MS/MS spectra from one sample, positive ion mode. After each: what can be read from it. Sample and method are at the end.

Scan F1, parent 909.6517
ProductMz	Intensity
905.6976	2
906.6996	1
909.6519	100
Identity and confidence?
Best ion formula, uncertain: C46H94NaO15+. This ion alone may not settle the call. Retention 8.2 min.

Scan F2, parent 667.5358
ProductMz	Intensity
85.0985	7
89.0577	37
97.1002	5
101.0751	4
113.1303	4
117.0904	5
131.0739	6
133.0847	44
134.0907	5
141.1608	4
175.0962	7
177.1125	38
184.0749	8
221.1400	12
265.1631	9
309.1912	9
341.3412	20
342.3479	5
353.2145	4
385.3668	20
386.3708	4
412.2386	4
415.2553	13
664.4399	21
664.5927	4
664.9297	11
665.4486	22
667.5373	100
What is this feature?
Best ion formula, uncertain: C36H75O10+. This scan alone may not settle the call. Retention 8.3 min.
Structure candidates for C36H74O10 [M+H]+, most likely first: CCCCCCCCCCCCCCCCCCOCCOCCOCCOCCOCCOCCOCCOCCOCCO, p=15%; not listed, p=85%

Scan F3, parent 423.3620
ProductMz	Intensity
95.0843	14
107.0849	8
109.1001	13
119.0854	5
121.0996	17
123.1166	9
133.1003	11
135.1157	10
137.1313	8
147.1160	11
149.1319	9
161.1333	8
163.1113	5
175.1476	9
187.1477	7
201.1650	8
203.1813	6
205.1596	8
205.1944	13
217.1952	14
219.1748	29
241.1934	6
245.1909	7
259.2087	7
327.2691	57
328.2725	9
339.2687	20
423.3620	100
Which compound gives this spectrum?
Fragment formulas: 327.2691 C23H35O+, 219.1748 C15H23O+. Likely formula C30H46O ([M+H]+, ion C30H47O+). Retention 8.2 min.

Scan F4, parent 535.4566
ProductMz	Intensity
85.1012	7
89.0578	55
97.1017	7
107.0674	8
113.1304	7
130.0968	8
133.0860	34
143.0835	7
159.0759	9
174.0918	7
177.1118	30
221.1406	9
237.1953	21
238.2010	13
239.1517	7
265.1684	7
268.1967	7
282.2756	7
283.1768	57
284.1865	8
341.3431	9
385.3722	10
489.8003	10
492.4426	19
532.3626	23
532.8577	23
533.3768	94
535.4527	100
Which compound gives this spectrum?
Peaks explained: 97.1017 C7H13+, 85.1012 C6H13+. Best ion formula, uncertain: C30H63O7+. Retention 8.3 min.

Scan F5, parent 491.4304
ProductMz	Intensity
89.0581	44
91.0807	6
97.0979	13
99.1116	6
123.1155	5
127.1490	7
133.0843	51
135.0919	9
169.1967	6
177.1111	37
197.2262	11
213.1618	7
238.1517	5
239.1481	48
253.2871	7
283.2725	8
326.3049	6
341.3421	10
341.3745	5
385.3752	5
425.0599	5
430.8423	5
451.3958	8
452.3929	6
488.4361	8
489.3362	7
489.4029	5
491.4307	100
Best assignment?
Assigned ions: 239.1481 C10H23O6+, 197.2262 C14H29+. Likely formula C28H58O6 ([M+H]+, ion C28H59O6+). Retention 8.3 min.

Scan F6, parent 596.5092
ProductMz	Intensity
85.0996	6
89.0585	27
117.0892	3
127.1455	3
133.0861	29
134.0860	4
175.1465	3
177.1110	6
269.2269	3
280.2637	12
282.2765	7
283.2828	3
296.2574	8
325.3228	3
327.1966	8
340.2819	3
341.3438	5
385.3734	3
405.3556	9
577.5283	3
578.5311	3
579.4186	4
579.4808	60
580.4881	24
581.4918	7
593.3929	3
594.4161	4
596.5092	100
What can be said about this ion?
Fragments: 579.4808 C32H67O8+, 405.3556 C23H49O5+, 280.2637 C18H34NO+. Best ion formula, uncertain: C32H70NO8+. Retention 8.3 min.

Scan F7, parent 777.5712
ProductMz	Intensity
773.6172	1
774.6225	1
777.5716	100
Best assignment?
The ion is C40H82NaO12+. This ion alone may not settle the call. Retention 8.2 min.

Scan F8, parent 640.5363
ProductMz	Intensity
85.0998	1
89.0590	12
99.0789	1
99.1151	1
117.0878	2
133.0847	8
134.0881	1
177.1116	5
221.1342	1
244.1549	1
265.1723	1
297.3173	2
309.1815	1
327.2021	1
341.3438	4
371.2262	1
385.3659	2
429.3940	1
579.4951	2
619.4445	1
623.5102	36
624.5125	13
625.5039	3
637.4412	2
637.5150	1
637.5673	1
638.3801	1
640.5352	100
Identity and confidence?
Best ion formula, uncertain: C34H74NO9+. This scan alone may not settle the call. Retention 8.3 min.
Structure candidates for C34H70O9 [M+NH4]+, most likely first: CCCCCCCCCCCCCCCCCCOCCOCCOCCOCCOCCOCCOCCOCCO, p=31%; not listed, p=69%

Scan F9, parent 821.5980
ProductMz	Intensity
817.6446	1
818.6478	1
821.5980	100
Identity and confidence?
Best ion formula, uncertain: C42H86NaO13+. This ion alone may not settle the call. Retention 8.2 min.

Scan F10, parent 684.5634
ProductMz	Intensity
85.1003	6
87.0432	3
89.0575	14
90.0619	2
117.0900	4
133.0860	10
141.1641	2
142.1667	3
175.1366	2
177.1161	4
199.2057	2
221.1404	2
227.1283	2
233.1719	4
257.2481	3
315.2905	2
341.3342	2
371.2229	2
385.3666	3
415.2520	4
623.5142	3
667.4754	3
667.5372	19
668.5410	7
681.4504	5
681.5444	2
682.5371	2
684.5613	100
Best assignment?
Likely formula C36H74O10 ([M+NH4]+, ion C36H78NO10+). This scan alone may not settle the call. Retention 8.3 min.
Structure candidates for C36H74O10 [M+NH4]+, most likely first: CCCCCCCCCCCCCCCCCCOCCOCCOCCOCCOCCOCCOCCOCCOCCO, p=34%; not listed, p=66%

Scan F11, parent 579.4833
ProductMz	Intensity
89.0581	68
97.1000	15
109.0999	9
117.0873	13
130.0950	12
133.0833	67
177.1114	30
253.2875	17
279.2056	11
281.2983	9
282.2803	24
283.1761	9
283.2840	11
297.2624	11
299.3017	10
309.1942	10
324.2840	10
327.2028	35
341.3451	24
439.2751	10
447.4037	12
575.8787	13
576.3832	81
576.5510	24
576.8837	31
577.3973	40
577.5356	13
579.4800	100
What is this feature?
Fragment formulas: 447.4037 C26H55O5+, 253.2875 C18H37+, 97.1000 C7H13+. Best ion formula, uncertain: C32H67O8+. Some main peaks are unassigned, so the spectrum may be mixed. Retention 8.3 min.

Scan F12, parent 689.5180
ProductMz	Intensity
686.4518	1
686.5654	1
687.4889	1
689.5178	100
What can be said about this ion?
The ion is C36H74NaO10+. This ion alone may not settle the call. Retention 8.2 min.

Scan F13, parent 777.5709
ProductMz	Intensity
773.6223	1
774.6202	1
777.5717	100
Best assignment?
Best ion formula, uncertain: C40H82NaO12+. This ion alone may not settle the call. Retention 8.2 min.

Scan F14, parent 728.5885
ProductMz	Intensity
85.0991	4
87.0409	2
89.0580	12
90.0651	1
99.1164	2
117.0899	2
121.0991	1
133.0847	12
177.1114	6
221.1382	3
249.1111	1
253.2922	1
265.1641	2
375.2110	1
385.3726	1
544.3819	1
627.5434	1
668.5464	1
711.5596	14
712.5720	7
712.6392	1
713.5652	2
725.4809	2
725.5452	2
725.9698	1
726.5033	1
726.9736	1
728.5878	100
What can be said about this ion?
Fragment formulas: 711.5596 C38H79O11+, 117.0899 C6H13O2+. Tentatively CCCCCCCCCCCCCCCCCCOCCOCCOCCOCCOCCOCCOCCOCCOCCOCCO or a related isomer (C38H78O11, [M+NH4]+). Class: Organooxygen compounds. Retention 8.2 min.
Structure candidates for C38H78O11 [M+NH4]+, most likely first: CCCCCCCCCCCCCCCCCCOCCOCCOCCOCCOCCOCCOCCOCCOCCOCCO, p=38%; not listed, p=62%

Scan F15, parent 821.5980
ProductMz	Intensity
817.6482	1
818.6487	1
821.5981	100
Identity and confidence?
Best ion formula, uncertain: C42H86NaO13+. This ion alone may not settle the call. Retention 8.2 min.

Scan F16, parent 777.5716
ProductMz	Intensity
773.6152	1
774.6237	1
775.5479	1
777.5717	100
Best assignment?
Best ion formula, uncertain: C40H82NaO12+. This ion alone may not settle the call. Retention 8.2 min.

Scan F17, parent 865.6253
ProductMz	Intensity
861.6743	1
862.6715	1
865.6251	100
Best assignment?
Best ion formula, uncertain: C44H90NaO14+. This ion alone may not settle the call. Retention 8.2 min.

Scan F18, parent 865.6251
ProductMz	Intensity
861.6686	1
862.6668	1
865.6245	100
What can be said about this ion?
Best ion formula, uncertain: C44H90NaO14+. This ion alone may not settle the call. Retention 8.2 min.

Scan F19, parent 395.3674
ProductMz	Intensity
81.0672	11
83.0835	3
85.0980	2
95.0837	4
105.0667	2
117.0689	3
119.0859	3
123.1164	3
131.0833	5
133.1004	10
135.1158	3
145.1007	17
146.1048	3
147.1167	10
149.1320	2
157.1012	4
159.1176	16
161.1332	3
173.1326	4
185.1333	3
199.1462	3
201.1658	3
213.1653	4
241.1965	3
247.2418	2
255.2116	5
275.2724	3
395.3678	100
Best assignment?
The ion is C29H47+. This scan alone may not settle the call. Retention 8.3 min.
